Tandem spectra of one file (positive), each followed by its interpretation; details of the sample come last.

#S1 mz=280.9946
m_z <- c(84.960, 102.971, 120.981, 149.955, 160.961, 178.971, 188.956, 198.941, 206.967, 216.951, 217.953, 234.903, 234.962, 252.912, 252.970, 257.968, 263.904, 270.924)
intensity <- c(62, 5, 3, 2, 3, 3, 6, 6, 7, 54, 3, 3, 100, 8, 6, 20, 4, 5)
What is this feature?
Likely inorganic or metal-containing ion. Observed at 540 s.

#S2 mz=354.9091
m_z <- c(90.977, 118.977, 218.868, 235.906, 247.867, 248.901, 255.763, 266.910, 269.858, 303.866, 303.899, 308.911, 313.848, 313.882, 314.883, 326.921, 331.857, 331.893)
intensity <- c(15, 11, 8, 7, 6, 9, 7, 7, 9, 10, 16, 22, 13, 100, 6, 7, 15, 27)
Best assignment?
Likely inorganic or metal-containing ion. Observed at 514 s.

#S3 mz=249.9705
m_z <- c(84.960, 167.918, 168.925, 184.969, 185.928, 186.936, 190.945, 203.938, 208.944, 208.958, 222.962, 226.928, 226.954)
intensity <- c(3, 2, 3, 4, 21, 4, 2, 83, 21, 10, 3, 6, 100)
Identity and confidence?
Likely inorganic or metal-containing ion. Observed at 513 s.

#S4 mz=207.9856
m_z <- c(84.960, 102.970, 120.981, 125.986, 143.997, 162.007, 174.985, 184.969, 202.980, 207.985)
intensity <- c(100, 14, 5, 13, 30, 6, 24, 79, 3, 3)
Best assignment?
Likely inorganic or metal-containing ion. Observed at 539 s.

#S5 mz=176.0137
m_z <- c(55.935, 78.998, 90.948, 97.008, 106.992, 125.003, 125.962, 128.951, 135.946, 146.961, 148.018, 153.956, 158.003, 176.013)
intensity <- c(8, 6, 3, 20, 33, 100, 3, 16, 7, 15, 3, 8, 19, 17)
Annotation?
Neutral losses: H2O to 158.003. Candidate ion formulas, none certain: C4H6N3O3S+ (score 0.29, explains 55%). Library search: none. Observed at 528 s.

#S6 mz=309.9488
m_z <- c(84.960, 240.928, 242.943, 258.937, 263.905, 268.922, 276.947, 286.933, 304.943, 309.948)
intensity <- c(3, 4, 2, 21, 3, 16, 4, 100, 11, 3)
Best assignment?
Likely inorganic or metal-containing ion. Observed at 511 s.

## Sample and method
Method: positive mode LC-MS, Q Exactive
Run type: pooled QC
Project: Identification of a high-order synergistic combination of repurposed drugs to treat sunitinib-resistant renal cell carcinoma
